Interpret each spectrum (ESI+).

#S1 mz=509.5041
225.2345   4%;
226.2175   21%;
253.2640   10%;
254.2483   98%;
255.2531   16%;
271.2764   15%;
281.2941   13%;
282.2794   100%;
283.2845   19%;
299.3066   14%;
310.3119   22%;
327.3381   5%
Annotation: [M+H]+ of C32H64N2O2; a weak lead is N-[2-(tetradecanoylamino)ethyl]hexadecanamide, CCCCCCCCCCCCCCCC(=O)NCCNC(=O)CCCCCCCCCCCCC or something close to it. Elutes at 670 s.
Annotated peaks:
  225.2345 C14H29N2+
  226.2175 C14H28NO+
  253.2640 C16H33N2+
  254.2483 C16H32NO+
  271.2764 C16H35N2O+
  282.2794 C18H36NO+
  299.3066 C18H39N2O+
  310.3119 C20H40NO+ (loss of C12H25NO)
  327.3381 C20H43N2O+ (loss of C12H22O)
Candidates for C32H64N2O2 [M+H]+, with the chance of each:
  0.50 N-[2-(tetradecanoylamino)ethyl]hexadecanamide, CCCCCCCCCCCCCCCC(=O)NCCNC(=O)CCCCCCCCCCCCC
  0.50 none of these

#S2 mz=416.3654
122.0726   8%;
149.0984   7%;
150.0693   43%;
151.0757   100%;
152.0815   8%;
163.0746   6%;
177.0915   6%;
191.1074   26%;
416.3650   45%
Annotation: Tentative formulas, best first: C24H51NO2P+ (72% of fragment height). Elutes at 650 s.

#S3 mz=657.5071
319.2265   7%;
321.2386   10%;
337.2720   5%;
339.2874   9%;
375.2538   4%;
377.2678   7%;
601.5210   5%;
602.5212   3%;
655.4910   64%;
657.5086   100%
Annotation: The ion is C39H70NaO6+. Elutes at 661 s.

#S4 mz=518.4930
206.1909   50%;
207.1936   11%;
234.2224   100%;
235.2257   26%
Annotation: C34H64NO2+; most likely C34H65NO3 as [M+H-H2O]+. No structure assigned. Elutes at 665 s.
Annotated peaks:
  206.1909 C14H24N+
  234.2224 C16H28N+

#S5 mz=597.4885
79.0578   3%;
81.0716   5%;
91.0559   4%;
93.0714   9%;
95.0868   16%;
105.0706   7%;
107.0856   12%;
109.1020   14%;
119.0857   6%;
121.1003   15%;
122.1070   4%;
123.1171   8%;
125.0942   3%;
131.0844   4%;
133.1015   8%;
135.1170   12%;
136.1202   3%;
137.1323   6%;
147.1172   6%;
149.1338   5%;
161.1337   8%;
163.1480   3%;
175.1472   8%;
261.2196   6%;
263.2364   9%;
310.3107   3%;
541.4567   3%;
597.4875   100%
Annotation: Ion formula probably C39H65O4+. Elutes at 670 s.
Annotated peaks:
  95.0868 C7H11+
  105.0706 C8H9+
  107.0856 C8H11+
  109.1020 C8H13+
  119.0857 C9H11+
  123.1171 C9H15+
  133.1015 C10H13+
  135.1170 C10H15+
  137.1323 C10H17+
  147.1172 C11H15+
  149.1338 C11H17+
  161.1337 C12H17+
  163.1480 C12H19+
  597.4875 precursor

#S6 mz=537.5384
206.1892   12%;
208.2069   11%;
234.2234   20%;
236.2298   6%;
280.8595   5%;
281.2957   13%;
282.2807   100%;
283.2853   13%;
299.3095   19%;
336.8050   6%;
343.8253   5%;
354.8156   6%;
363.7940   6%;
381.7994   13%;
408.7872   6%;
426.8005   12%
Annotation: [M+H]+ of C34H68N2O2; a weak lead is N-[2-(hexadecanoylamino)ethyl]hexadecanamide, CCCCCCCCCCCCCCCC(=O)NCCNC(=O)CCCCCCCCCCCCCCC or something close to it. Elutes at 665 s.
Annotated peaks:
  208.2069 C14H26N+
  234.2234 C16H28N+
  281.2957 C18H37N2+
  282.2807 C18H36NO+
Candidates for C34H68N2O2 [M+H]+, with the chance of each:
  0.39 N-[2-(hexadecanoylamino)ethyl]hexadecanamide, CCCCCCCCCCCCCCCC(=O)NCCNC(=O)CCCCCCCCCCCCCCC
  0.61 none of these

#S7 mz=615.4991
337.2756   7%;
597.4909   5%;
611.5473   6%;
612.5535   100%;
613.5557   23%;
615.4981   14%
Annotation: Ion formula probably C39H67O5+. Some main peaks are unassigned, so the spectrum may be mixed. Elutes at 672 s.

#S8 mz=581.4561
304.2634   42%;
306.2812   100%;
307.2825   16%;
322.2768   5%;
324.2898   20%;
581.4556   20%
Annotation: Ion formula probably C36H62NaO4+. This ion alone may not settle the call. Some main peaks are unassigned, so the spectrum may be mixed. Elutes at 659 s.

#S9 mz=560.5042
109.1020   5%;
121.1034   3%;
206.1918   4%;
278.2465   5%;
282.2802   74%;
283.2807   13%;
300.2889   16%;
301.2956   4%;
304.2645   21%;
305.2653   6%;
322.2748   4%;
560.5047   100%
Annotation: C36H66NO3+; most likely C36H65NO3 as [M+H]+. No structure assigned. Elutes at 682 s.
Annotated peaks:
  109.1020 C8H13+
  206.1918 C14H24N+
  282.2802 C18H36NO+
  304.2645 C20H34NO+
  322.2748 C20H36NO2+
  560.5047 precursor
Candidates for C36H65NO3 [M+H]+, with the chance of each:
  0.14 CCC=CCC=CCC=CCCCCCCCC(=O)NCCOC(=O)CCCCCCCCCCCCCCC (in silico)
  0.07 CCC=CCC=CCC=CCCCCCCCC(=O)OCCNC(=O)CCCCCCCCCCCCCCC (in silico)
  0.79 none of these

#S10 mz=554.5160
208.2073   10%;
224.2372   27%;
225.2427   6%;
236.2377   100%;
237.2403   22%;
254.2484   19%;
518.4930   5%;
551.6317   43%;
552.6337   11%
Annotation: Likely the lipid Cer 34:1;O3 (C34H67NO4, [M+H]+). Elutes at 660 s.
Annotated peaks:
  208.2073 C14H26N+
  224.2372 C15H30N+
  236.2377 C16H30N+
  254.2484 C16H32NO+
  518.4930 C34H64NO2+ (loss of 2 H2O)

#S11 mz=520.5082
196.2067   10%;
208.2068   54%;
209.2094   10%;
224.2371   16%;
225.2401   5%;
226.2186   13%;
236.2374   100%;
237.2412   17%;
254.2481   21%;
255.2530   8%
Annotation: Tentatively the lipid Cer 34:1;O2 (C34H67NO3, [M+H-H2O]+). Elutes at 682 s.
Annotated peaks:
  196.2067 C13H26N+
  208.2068 C14H26N+
  224.2371 C15H30N+
  226.2186 C14H28NO+
  236.2374 C16H30N+
  254.2481 C16H32NO+

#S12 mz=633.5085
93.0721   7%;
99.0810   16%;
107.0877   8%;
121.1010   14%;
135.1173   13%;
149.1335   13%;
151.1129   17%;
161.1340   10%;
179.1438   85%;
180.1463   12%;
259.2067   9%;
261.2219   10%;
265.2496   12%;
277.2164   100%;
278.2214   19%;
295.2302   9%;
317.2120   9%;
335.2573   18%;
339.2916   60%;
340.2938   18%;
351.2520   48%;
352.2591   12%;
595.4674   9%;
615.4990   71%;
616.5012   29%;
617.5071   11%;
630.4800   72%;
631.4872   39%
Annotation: Ion formula probably C39H69O6+. Elutes at 650 s.
Annotated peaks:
  99.0810 C6H11O+
  121.1010 C9H13+
  135.1173 C10H15+
  149.1335 C11H17+
  151.1129 C10H15O+
  161.1340 C12H17+
  179.1438 C12H19O+
  259.2067 C18H27O+
  261.2219 C18H29O+
  277.2164 C18H29O2+
  317.2120 C20H29O3+
  339.2916 C21H39O3+
  615.4990 C39H67O5+ (loss of H2O)

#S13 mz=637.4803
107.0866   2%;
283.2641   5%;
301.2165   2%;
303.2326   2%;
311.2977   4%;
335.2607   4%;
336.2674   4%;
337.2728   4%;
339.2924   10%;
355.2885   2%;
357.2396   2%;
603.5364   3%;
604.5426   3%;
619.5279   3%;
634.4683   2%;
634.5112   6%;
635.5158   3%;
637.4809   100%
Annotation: C39H66NaO5+; most likely C39H66O5 as [M+Na]+. No structure assigned. Likely class: Glycerolipids. This scan alone may not settle the call. Elutes at 672 s.
Annotated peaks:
  107.0866 C8H11+
  283.2641 C18H35O2+
  311.2977 C20H39O2+
  335.2607 C21H35O3+
  336.2674 C21H36O3+•
  337.2728 C19H38NaO3+
  339.2924 C21H39O3+
  637.4809 precursor

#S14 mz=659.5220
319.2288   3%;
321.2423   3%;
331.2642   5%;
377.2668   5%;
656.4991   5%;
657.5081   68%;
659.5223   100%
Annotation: The ion is C39H72NaO6+. Elutes at 664 s.

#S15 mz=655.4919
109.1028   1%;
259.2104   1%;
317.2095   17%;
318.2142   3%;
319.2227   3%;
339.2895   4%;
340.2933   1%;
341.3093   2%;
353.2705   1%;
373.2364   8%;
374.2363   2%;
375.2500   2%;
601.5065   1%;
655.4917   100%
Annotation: Ion formula probably C39H68NaO6+. Elutes at 657 s.
Annotated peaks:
  317.2095 C18H30NaO3+
  353.2705 C21H37O4+
  373.2364 C21H34NaO4+
  655.4917 precursor

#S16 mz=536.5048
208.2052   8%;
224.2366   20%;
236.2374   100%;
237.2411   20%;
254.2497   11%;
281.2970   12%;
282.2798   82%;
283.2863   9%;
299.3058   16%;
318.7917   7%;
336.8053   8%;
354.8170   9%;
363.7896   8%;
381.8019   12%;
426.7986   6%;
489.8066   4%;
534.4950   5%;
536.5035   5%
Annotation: Tentatively the lipid Cer 34:2;O2 (C34H65NO3, [M+H]+). Elutes at 658 s.
Annotated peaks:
  236.2374 C16H30N+
  254.2497 C16H32NO+
  282.2798 C18H36NO+
  536.5035 precursor

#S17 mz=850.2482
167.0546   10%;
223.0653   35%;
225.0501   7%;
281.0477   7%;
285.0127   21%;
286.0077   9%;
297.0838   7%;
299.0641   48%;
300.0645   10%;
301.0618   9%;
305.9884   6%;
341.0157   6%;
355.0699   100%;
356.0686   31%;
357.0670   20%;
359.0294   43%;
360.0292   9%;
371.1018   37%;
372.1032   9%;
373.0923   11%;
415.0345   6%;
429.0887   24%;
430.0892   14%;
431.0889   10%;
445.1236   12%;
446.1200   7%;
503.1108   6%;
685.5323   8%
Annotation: Reads as siloxane background ion. Elutes at 657 s.

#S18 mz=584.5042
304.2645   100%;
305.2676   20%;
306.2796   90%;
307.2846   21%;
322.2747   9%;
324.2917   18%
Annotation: C38H66NO3+; most likely C38H65NO3 as [M+H]+. No structure assigned. Likely class: Fatty Acyls. Elutes at 660 s.
Annotated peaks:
  304.2645 C20H34NO+
  306.2796 C20H36NO+
  322.2747 C20H36NO2+
  324.2917 C20H38NO2+
Candidates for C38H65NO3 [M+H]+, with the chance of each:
  0.11 CCC=CCC=CCC=CCCCCCCCC(=O)NCCOC(=O)CCCCCCCC=CCC=CCCCCC (in silico)
  0.89 none of these

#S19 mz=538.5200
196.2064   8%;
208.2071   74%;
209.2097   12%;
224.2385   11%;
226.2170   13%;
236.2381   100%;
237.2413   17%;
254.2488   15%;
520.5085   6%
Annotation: Tentatively the lipid Cer 34:1;O2 (C34H67NO3, [M+H]+). This scan alone may not settle the call. Elutes at 683 s.
Annotated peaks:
  196.2064 C13H26N+
  208.2071 C14H26N+
  224.2385 C15H30N+
  226.2170 C14H28NO+
  236.2381 C16H30N+
  254.2488 C16H32NO+
  520.5085 C34H66NO2+ (loss of H2O)

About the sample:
Source given for the study: food metagenome
Acquired on: maXis
Study design: A reference collection of about 3500 food and beverage samples from the Global FoodOmics Project, analysed by untargeted LC-MS/MS to support a food-specific spectral search tool. The runs are not arranged as a controlled experiment with comparison groups.
Extract: ethanol
Material: food and beverage
Method: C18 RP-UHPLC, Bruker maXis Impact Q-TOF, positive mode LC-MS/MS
Project: Global Foodomics dataset 3500
Keywords: food
Accession: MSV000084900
